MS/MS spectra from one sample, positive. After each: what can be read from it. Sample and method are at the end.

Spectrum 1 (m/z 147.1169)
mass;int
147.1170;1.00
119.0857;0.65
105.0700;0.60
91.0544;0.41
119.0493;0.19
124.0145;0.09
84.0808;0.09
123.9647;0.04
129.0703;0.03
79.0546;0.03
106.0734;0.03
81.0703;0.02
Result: Losses from the precursor: C2H4 to 119.0857, C3H6 to 105.0700, C4H8 to 91.0544. Low-mass fragments fit 119.0857 C9H11+, 105.0700 C8H9+, 91.0544 C7H7+. Often a marker: 91.0544 (benzyl or tropylium); isomers are possible. Formula: undetermined. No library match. Observed at 4.1 min.

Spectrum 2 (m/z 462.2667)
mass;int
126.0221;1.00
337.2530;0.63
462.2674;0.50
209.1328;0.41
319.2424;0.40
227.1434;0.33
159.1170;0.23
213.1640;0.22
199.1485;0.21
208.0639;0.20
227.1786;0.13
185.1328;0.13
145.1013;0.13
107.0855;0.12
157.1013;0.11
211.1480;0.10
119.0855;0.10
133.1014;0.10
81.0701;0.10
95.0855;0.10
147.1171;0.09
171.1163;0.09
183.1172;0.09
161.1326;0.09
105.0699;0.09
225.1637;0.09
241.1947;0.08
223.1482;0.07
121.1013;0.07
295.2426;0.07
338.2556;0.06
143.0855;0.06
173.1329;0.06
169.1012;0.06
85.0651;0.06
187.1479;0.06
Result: Ion formula probably C26H40NO4S+. Observed at 4.1 min.
Assigned peaks: 462.2674: precursor | 337.2530: C24H33O+ | 319.2424: C24H31+ | 295.2426: C22H31+ | 241.1947: C18H25+ | 227.1434: C16H19O+ | 225.1637: C17H21+ | 223.1482: C17H19+ | 213.1640: C16H21+ | 211.1480: C16H19+ | 209.1328: C16H17+ | 208.0639: C7H14NO4S+ | 199.1485: C15H19+ | 187.1479: C14H19+ | 185.1328: C14H17+ | 183.1172: C14H15+ | 173.1329: C13H17+ | 171.1163: C13H15+ | 169.1012: C13H13+ | 161.1326: C12H17+ | 159.1170: C12H15+ | 157.1013: C12H13+ | 147.1171: C11H15+ | 145.1013: C11H13+ | 143.0855: C11H11+ | 133.1014: C10H13+ | 126.0221: C2H8NO3S+ | 121.1013: C9H13+ | 119.0855: C9H11+ | 107.0855: C8H11+ | 105.0699: C8H9+ | 95.0855: C7H11+ | 85.0651: C5H9O+ | 81.0701: C6H9+

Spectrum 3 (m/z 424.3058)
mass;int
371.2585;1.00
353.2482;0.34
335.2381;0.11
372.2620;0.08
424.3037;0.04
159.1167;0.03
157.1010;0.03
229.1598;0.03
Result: Likely 3-Dehydrocholic acid, CC(CCC(=O)O)C1CCC2C3C(O)CC4CC(=O)CCC4(C)C3CC(O)C12C or a close isomer (C24H38O5, [M+NH4]+). Likely class: Steroids and steroid derivatives. Observed at 4.2 min.
Candidates for C24H38O5 [M+NH4]+, with the chance of each: 39% 3-Dehydrocholic acid, CC(CCC(=O)O)C1CCC2C3C(O)CC4CC(=O)CCC4(C)C3CC(O)C12C | 61% not listed
Assigned peaks: 424.3037: precursor | 371.2585: C24H35O3+ loss of 2 H2O + NH3 | 353.2482: C24H33O2+ loss of H9NO3 | 335.2381: C24H31O+ loss of H11NO4

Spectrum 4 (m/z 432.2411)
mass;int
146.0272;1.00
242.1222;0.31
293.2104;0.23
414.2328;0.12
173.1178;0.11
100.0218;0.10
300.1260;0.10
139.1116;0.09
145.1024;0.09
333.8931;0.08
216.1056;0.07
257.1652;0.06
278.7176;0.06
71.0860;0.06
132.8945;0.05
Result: Ranked ion formulas (unconfirmed): C21H38NO6S+ (score 0.88, explains 76%). The first would be C21H37NO6S as [M+H]+. Assuming C21H38NO6S+: peaks explained: 414.2328 C21H36NO5S+, 300.1260 C14H22NO4S+, 293.2104 C18H29O3+, 242.1222 C12H20NO2S+, 216.1056 C10H18NO2S+, 173.1178 C9H17O3+, 146.0272 C5H8NO2S+, 139.1116 C9H15O+, 100.0218 C4H6NS+, 71.0860 C5H11+. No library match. Observed at 4.2 min.

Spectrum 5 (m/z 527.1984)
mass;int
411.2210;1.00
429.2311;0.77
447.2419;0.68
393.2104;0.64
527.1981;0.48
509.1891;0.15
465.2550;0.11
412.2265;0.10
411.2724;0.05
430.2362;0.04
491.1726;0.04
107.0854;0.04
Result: Losses from the precursor: H2O to 509.1891, SO3 to 447.2419. Formula: undetermined. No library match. Observed at 4.3 min.

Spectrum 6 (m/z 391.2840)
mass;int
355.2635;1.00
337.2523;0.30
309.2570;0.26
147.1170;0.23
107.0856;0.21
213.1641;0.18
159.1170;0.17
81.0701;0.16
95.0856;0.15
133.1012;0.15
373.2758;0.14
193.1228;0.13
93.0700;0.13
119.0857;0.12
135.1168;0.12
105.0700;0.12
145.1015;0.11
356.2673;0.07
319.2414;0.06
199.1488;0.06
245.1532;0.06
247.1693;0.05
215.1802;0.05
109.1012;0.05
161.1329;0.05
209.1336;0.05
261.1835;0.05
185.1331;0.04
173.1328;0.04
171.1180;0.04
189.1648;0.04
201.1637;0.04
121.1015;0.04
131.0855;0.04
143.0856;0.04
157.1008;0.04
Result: C24H39O4+; most likely C24H38O4 as [M+H]+. No structure assigned. Likely class: Steroids and steroid derivatives. Observed at 4.3 min.
Candidates for C24H38O4 [M+H]+, with the chance of each: 30% Apocholic acid, CC(CCC(=O)O)C1CCC2=C3CCC4CC(O)CCC4(C)C3CC(O)C21C | 8% CC(CCC(=O)O)C1CCC2C3CCC4CCCCC4(C)C3C(=O)C(O)C12C | 6% 3beta-Hydroxy-11-oxo-5beta-cholan-24-oic Acid, CC(CCC(=O)O)C1CCC2C3CCC4CC(O)CCC4(C)C3C(=O)CC12C | 4% 3a,7k-chenodeoxy-cholic-acid, CC(CCC(=O)O)C1CCC2C3C(=O)CC4CC(O)CCC4(C)C3CCC12C | 52% not listed
Assigned peaks: 373.2758: C24H37O3+ loss of H2O | 355.2635: C24H35O2+ loss of 2 H2O | 337.2523: C24H33O+ loss of 3 H2O | 319.2414: C24H31+ loss of H8O4 | 309.2570: C23H33+ loss of CH6O4 | 247.1693: C16H23O2+ | 245.1532: C16H21O2+ | 215.1802: C16H23+ | 213.1641: C16H21+ | 209.1336: C16H17+ | 201.1637: C15H21+ | 199.1488: C15H19+ | 193.1228: C12H17O2+ | 189.1648: C14H21+ | 185.1331: C14H17+ | 173.1328: C13H17+ | 171.1180: C13H15+ | 161.1329: C12H17+ | 159.1170: C12H15+ | 147.1170: C11H15+ | 145.1015: C11H13+ | 135.1168: C10H15+ | 133.1012: C10H13+ | 119.0857: C9H11+ | 109.1012: C8H13+ | 107.0856: C8H11+ | 105.0700: C8H9+ | 95.0856: C7H11+ | 93.0700: C7H9+ | 81.0701: C6H9+

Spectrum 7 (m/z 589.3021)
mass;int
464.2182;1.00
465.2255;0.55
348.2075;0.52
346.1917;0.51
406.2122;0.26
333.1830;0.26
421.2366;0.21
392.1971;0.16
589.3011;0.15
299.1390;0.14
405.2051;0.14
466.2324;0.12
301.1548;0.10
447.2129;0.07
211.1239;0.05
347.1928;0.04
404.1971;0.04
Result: C33H41N4O6+; most likely C33H40N4O6 as [M+H]+. No structure assigned. Likely class: Tetrapyrroles and derivatives. Observed at 4.3 min.
Candidates for C33H40N4O6 [M+H]+, with the chance of each: 10% CC=C1C(=CC2=NC(=Cc3[nH]c(CC4NC(=O)C(CC)=C4C)c(C)c3CCC(=O)O)C(CCC(=O)O)=C2C)NC(=O)C1C (in silico) | 90% not listed
Assigned peaks: 589.3011: precursor | 466.2324: C26H32N3O5+ | 465.2255: C26H31N3O5+• | 464.2182: C26H30N3O5+ | 406.2122: C24H28N3O3+ | 392.1971: C23H26N3O3+ | 348.2075: C22H26N3O+ | 346.1917: C22H24N3O+ | 333.1830: C21H23N3O+• | 301.1548: C17H21N2O3+ | 299.1390: C17H19N2O3+ | 211.1239: C14H15N2+

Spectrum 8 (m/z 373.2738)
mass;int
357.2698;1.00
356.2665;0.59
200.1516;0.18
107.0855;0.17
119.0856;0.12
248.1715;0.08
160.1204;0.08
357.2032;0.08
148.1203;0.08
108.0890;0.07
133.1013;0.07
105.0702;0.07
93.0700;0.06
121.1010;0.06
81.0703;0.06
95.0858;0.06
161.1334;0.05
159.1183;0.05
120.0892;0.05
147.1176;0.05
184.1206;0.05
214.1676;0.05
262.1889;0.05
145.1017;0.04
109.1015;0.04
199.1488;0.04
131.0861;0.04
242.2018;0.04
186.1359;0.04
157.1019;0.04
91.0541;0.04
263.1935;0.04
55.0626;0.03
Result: Ion formula probably C24H37O3+. Some main peaks are unassigned, so the spectrum may be mixed. Observed at 4.3 min.

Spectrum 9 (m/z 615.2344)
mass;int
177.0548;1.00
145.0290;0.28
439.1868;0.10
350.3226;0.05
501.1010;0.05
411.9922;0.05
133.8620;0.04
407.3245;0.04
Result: Ion formula probably C34H35N2O9+. Observed at 4.3 min.
Assigned peaks: 439.1868: C24H27N2O6+ | 177.0548: C10H9O3+ | 145.0290: C9H5O2+

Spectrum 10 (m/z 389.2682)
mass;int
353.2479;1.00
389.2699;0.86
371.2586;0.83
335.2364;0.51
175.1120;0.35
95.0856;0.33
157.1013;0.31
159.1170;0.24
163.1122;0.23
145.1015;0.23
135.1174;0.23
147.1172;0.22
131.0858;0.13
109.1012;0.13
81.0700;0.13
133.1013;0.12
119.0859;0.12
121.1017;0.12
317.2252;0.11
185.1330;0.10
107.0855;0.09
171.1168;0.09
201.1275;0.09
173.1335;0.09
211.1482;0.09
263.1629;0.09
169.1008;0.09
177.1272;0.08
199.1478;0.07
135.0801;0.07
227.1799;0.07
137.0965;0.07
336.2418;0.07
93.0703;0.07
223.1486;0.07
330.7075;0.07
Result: Likely CC(CCC(=O)O)C1CCC2C3C(O)C(O)C4CC(O)CCC4(C)C3CC(O)C12C or a close isomer (C24H40O6, [M+H-2H2O]+). Likely class: Steroids and steroid derivatives. Observed at 4.3 min.
Candidates, with the chance of each: 11% 3beta,7alpha,12alpha-Trihydroxychol-5-en-24-oic Acid, CC(CCC(=O)O)C1CCC2C3C(O)C=C4CC(O)CCC4(C)C3CC(O)C12C as [M+H-H2O]+ | 5% CC(CCC(=O)O)C1CCC2C3C(O)C(O)C4CC(O)CCC4(C)C3CC(O)C12C as [M+H-2H2O]+ | 4% CC(CCC(=O)O)C1CCC2C3C(=O)C(O)C4CC(O)CCC4(C)C3CCC12C as [M+H-H2O]+ | 80% not listed
Assigned peaks: 389.2699: precursor | 371.2586: C24H35O3+ loss of H2O | 353.2479: C24H33O2+ loss of 2 H2O | 335.2364: C24H31O+ loss of 3 H2O | 227.1799: C17H23+ | 211.1482: C16H19+ | 201.1275: C14H17O+ | 199.1478: C15H19+ | 185.1330: C14H17+ | 177.1272: C12H17O+ | 175.1120: C12H15O+ | 173.1335: C13H17+ | 171.1168: C13H15+ | 169.1008: C13H13+ | 163.1122: C11H15O+ | 159.1170: C12H15+ | 157.1013: C12H13+ | 147.1172: C11H15+ | 145.1015: C11H13+ | 137.0965: C9H13O+ | 135.1174: C10H15+ | 135.0801: C9H11O+ | 133.1013: C10H13+ | 131.0858: C10H11+ | 121.1017: C9H13+ | 119.0859: C9H11+ | 109.1012: C8H13+ | 107.0855: C8H11+ | 95.0856: C7H11+ | 93.0703: C7H9+ | 81.0700: C6H9+

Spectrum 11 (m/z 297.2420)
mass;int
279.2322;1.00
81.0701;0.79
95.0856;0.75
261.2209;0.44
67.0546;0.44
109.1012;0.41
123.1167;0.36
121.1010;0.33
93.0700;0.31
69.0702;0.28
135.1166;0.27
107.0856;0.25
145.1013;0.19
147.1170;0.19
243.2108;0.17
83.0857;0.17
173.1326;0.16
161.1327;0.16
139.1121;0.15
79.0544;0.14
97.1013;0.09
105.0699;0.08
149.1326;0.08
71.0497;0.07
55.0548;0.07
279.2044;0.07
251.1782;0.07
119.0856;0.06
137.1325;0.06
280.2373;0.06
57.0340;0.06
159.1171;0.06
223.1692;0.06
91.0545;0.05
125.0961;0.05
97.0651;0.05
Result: A weak lead: FA 18:1;O2, C18H34O4, [M+H-H2O]+. Observed at 4.4 min.
Assigned peaks: 279.2322: C18H31O2+ loss of H2O | 261.2209: C18H29O+ loss of 2 H2O | 243.2108: C18H27+ loss of 3 H2O | 223.1692: C14H23O2+ loss of C4H10O | 161.1327: C12H17+ | 159.1171: C12H15+ | 149.1326: C11H17+ | 147.1170: C11H15+ | 145.1013: C11H13+ | 139.1121: C9H15O+ | 137.1325: C10H17+ | 135.1166: C10H15+ | 125.0961: C8H13O+ | 123.1167: C9H15+ | 121.1010: C9H13+ | 119.0856: C9H11+ | 109.1012: C8H13+ | 107.0856: C8H11+ | 105.0699: C8H9+ | 97.1013: C7H13+ | 97.0651: C6H9O+ | 95.0856: C7H11+ | 93.0700: C7H9+ | 91.0545: C7H7+ | 83.0857: C6H11+ | 81.0701: C6H9+ | 79.0544: C6H7+ | 71.0497: C4H7O+ | 69.0702: C5H9+ | 67.0546: C5H7+ | 57.0340: C3H5O+ | 55.0548: C4H7+

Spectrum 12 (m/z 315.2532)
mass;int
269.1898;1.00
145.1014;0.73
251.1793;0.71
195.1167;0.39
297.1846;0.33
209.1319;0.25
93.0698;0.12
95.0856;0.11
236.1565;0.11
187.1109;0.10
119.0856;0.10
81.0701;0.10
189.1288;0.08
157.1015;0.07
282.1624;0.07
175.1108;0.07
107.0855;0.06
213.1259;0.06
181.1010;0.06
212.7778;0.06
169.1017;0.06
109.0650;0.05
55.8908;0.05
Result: Ion formula probably C18H35O4+. Another ion of the same compound would help confirm this. Observed at 4.4 min.

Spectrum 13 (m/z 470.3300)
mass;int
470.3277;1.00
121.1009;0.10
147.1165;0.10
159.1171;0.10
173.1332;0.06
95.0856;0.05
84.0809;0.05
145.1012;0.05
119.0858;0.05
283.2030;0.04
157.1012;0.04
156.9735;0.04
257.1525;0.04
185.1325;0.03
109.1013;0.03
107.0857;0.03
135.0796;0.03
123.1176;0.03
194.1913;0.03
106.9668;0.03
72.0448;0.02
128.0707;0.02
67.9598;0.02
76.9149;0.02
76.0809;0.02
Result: Low-mass fragments fit 173.1332 C13H17+, 159.1171 C12H15+, 157.1012 C12H13+, 147.1165 C11H15+, 145.1012 C11H13+, 128.0707 C6H10NO2+, 123.1176 C9H15+, 121.1009 C9H13+, 119.0858 C9H11+, 109.1013 C8H13+, 107.0857 C8H11+, 95.0856 C7H11+, 84.0809 C5H10N+, 72.0448 C3H6NO+. Often a marker: 84.0809 (lysine or pipecolate immonium); isomers are possible. Formula: undetermined. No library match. Observed at 4.4 min.

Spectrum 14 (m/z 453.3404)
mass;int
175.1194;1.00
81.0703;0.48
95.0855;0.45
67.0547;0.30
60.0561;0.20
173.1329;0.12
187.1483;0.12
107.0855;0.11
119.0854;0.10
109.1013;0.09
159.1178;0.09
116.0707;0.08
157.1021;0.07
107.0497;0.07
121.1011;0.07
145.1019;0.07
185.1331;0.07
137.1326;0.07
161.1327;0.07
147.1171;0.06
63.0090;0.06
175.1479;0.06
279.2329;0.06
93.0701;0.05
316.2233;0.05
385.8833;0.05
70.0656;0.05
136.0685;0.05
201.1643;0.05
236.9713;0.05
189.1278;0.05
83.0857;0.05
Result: Low-mass fragments fit 173.1329 C13H17+, 161.1327 C12H17+, 147.1171 C11H15+, 145.1019 C11H13+, 137.1326 C10H17+, 121.1011 C9H13+, 119.0854 C9H11+, 116.0707 C5H10NO2+, 109.1013 C8H13+, 107.0855 C8H11+, 107.0497 C7H7O+, 95.0855 C7H11+, 93.0701 C7H9+, 83.0857 C6H11+, 81.0703 C6H9+, 70.0656 C4H8N+, 67.0547 C5H7+. Formula: undetermined. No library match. Observed at 4.4 min.

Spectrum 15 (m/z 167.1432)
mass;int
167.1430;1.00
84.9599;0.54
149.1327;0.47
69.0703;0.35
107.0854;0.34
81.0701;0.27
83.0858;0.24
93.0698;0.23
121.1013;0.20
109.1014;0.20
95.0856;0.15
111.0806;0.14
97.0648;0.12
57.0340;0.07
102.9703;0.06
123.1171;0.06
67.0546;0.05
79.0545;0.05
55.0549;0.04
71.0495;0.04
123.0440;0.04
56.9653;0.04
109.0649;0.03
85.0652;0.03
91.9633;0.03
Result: Composition C11H19O+; not identified further. Observed at 4.4 min.
Assigned peaks: 167.1430: precursor | 149.1327: C11H17+ loss of H2O | 123.1171: C9H15+ loss of C2H4O | 121.1013: C9H13+ loss of C2H6O | 111.0806: C7H11O+ loss of C4H8 | 109.1014: C8H13+ loss of C3H6O | 109.0649: C7H9O+ loss of C4H10 | 107.0854: C8H11+ loss of C3H8O | 97.0648: C6H9O+ loss of C5H10 | 95.0856: C7H11+ loss of C4H8O | 93.0698: C7H9+ loss of C4H10O | 85.0652: C5H9O+ loss of C6H10 | 83.0858: C6H11+ loss of C5H8O | 81.0701: C6H9+ loss of C5H10O | 79.0545: C6H7+ loss of C5H12O | 71.0495: C4H7O+ loss of C7H12 | 69.0703: C5H9+ loss of C6H10O | 67.0546: C5H7+ | 57.0340: C3H5O+ | 55.0549: C4H7+

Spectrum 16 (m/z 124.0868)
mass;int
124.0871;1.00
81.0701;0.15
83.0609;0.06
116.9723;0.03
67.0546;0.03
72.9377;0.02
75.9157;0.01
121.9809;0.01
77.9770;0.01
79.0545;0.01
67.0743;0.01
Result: Composition C6H10N3+; not identified further. Observed at 4.5 min.

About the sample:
Source: Mus musculus
MS platform: Q Exactive
Treatment: vehicle (borate-buffered saline)
Strain: C57BL/6N
Time: day 62
Material: feces
Method: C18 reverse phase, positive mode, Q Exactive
Setting: normal light:dark cycle
Latitude and longitude as deposited: 40.10 N, 107.25 W
Social defeat: SD
Dataset: ONR Primary - Stool
Keywords: GNPS, stool, sleep, metabolomics
